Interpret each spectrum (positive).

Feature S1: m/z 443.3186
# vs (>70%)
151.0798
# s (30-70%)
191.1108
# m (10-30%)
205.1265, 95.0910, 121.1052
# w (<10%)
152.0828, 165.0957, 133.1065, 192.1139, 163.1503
Tentative composition C28H43O4+. This scan alone may not settle the call. Much of the strong signal is not assigned to this ion. RT = 7.8 min

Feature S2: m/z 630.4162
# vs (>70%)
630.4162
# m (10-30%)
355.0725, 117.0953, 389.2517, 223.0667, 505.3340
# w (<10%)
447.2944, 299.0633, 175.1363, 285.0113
Reads as siloxane background ion. This scan alone may not settle the call. RT = 9.0 min

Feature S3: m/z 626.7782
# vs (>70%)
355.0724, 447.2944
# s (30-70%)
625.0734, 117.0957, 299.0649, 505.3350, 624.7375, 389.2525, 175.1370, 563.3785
Reads as siloxane background ion. RT = 9.0 min

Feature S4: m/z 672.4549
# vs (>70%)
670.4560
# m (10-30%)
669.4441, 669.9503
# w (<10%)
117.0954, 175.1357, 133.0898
Tentative composition C32H66NO13+. The call may need more than this one scan. Much of the strong signal is not assigned to this ion. RT = 8.9 min

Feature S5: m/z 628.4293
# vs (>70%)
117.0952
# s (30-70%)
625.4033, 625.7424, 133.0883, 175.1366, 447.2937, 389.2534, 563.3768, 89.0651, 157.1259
Reads as siloxane background ion. This scan alone may not settle the call. RT = 9.0 min

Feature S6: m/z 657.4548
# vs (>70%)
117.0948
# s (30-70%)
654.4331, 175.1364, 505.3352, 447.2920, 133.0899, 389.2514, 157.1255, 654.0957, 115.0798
Tentative composition C34H66NaO10+. The call may need more than this one scan. Much of the strong signal is not assigned to this ion. RT = 9.5 min

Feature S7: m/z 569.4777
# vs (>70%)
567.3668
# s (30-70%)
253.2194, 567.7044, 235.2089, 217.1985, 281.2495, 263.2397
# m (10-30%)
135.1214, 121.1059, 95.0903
No annotation. RT = 8.3 min

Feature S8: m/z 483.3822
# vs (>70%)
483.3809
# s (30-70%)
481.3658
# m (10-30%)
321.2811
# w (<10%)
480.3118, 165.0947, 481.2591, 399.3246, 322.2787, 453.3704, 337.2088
Tentative composition C30H52NaO3+. This scan alone may not settle the call. RT = 8.1 min

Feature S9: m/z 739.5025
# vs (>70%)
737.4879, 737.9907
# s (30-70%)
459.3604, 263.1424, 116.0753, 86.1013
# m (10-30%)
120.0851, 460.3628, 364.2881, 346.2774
The ion is C42H67N4O7+. This scan alone may not settle the call. RT = 7.8 min

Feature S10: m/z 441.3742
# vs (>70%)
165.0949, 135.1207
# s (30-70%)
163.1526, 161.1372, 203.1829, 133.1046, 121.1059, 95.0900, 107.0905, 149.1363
The ion is C30H49O2+. This scan alone may not settle the call. Much of the strong signal is not assigned to this ion. RT = 7.5 min

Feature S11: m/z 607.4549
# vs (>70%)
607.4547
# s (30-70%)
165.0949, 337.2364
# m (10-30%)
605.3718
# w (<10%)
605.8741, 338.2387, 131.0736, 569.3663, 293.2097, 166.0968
Tentative composition C34H64NaO7+. This scan alone may not settle the call. RT = 7.4 min

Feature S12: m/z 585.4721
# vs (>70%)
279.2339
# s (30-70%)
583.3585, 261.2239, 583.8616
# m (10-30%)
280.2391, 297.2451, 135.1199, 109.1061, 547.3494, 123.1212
Tentative composition C34H65O7+. This scan alone may not settle the call. RT = 7.4 min

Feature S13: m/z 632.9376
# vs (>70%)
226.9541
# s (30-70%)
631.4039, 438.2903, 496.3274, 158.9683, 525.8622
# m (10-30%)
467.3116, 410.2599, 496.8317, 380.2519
Reads as inorganic or metal-containing ion. This scan alone may not settle the call. RT = 12.0 min

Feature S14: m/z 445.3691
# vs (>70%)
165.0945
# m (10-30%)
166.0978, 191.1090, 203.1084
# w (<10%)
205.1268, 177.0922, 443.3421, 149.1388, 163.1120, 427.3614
The ion is C29H49O3+. This scan alone may not settle the call. Much of the strong signal is not assigned to this ion. RT = 8.2 min

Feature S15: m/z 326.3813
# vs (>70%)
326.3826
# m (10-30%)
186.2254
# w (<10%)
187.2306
The ion is C22H48N+. This scan alone may not settle the call. RT = 7.6 min

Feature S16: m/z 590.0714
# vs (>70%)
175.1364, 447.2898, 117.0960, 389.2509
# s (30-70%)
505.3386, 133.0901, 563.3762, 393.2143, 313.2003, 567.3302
No confident match or formula. RT = 8.6 min

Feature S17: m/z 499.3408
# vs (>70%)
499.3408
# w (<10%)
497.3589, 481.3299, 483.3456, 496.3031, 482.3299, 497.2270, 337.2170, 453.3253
Tentative composition C29H48NaO5+. This scan alone may not settle the call. RT = 8.1 min

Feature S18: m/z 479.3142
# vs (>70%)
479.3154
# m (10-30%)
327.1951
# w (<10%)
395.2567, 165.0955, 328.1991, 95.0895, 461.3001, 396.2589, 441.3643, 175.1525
C29H44NaO4+; most likely C29H44O4 as [M+Na]+. No structure assigned. RT = 7.6 min

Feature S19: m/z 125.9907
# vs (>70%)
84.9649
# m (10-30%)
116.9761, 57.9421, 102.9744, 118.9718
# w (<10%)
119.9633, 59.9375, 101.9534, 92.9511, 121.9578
Reads as inorganic or metal-containing ion. RT = 12.5 min

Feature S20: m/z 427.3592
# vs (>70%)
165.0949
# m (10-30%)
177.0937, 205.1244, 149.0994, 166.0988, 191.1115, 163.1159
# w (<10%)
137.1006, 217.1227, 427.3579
Tentative composition C29H47O2+. This scan alone may not settle the call. Much of the strong signal is not assigned to this ion. RT = 8.3 min

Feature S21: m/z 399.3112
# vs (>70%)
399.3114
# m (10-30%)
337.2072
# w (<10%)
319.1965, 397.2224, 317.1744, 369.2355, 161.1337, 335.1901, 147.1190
Unassigned. RT = 7.6 min

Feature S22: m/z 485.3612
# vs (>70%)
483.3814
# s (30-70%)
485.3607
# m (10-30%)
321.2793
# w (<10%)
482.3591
Tentative composition C29H50NaO4+. Another ion of the same compound would help confirm this. RT = 8.1 min

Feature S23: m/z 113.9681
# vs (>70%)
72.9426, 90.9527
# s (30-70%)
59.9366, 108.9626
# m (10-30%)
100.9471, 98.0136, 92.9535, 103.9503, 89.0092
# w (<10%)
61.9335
Reads as inorganic or metal-containing ion. RT = 12.5 min

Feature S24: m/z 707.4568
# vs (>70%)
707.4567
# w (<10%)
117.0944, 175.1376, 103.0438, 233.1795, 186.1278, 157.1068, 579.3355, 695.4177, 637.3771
Tentative composition C34H68NaO13+. This scan alone may not settle the call. RT = 8.1 min

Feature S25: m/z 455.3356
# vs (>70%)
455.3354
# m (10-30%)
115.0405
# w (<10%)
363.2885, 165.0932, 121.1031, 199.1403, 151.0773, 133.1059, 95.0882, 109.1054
C24H48NaO6+; most likely C24H48O6 as [M+Na]+. No structure assigned. This scan alone may not settle the call. RT = 7.3 min.
Peak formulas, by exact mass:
  115.0405 = C5H7O3+
  121.1031 = C9H13+
  151.0773 = C9H11O2+
  165.0932 = C10H13O2+
  363.2885 = C21H40NaO3+ (C3H8O3 lost)
  455.3354 = precursor

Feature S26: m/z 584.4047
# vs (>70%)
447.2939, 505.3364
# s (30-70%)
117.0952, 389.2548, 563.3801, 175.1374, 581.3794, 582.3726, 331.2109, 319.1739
Tentative composition C28H58NO11+. The call may need more than this one scan. Much of the strong signal is not assigned to this ion. RT = 9.1 min

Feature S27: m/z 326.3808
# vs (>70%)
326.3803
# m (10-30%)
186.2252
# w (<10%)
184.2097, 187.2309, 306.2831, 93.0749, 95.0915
The ion is C22H48N+. This scan alone may not settle the call. RT = 7.5 min

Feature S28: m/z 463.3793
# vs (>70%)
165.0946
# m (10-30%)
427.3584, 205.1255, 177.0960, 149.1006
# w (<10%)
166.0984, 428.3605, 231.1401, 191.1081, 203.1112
Tentative composition C29H51O4+. Another ion of the same compound would help confirm this. Much of the strong signal is not assigned to this ion. RT = 8.3 min

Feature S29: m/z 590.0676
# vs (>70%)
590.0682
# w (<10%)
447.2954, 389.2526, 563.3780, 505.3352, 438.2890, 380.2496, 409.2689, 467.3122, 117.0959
Reads as inorganic or metal-containing ion. This scan alone may not settle the call. RT = 10.1 min

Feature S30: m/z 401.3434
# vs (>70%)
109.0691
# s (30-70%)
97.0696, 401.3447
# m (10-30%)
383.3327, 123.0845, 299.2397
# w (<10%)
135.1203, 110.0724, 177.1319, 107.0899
C27H45O2+; most likely C27H44O2 as [M+H]+. No structure assigned. Much of the strong signal is not assigned to this ion. RT = 8.2 min

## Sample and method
Organism: Mus musculus
MS platform: impact
Preparation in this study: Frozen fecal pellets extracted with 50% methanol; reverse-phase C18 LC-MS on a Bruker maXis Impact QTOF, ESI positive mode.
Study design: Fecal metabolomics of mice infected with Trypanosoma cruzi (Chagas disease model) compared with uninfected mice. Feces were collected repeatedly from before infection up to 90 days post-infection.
Treatment: Trypanosoma cruzi infection (CL+Luc)
Method: LC-MS C18 positive ESI, maXis Impact
Infection phase: pre
Material: feces
Extract: 50% methanol
Health: Chagas disease (infected)
Time: day 0 post-infection
Latitude and longitude as deposited: 32.84 N, 117.26 W
MassIVE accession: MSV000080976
